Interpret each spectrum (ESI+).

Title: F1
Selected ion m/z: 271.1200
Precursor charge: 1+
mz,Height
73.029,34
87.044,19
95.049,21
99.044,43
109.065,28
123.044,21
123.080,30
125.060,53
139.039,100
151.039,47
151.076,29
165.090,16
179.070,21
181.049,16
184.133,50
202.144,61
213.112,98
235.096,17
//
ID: Low-mass fragments fit 87.044 C4H7O2+, 73.029 C3H5O2+. Retention 1.3 min.

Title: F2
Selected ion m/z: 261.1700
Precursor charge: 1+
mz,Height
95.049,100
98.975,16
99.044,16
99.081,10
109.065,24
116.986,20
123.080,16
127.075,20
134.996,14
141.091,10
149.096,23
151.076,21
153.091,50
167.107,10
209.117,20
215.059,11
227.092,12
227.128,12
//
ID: Ion formula probably C13H25O5+. Retention 1.3 min.

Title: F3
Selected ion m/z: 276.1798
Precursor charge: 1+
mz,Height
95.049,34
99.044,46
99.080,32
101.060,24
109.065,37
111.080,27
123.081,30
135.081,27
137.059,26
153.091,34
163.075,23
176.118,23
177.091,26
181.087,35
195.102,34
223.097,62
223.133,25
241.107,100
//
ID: Ion formula probably C13H26NO5+. Another ion of the same compound would help confirm this. Retention 1.3 min.

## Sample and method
Organism: Homo sapiens
Mass spectrometer: Q Exactive
Run details: material: oral cavity swab; time: day 2; extract: ethanol-water (9:1); method: C18 reverse phase, positive ESI, Q Exactive
Tags: SEED, untargeted metabolomics, fecal
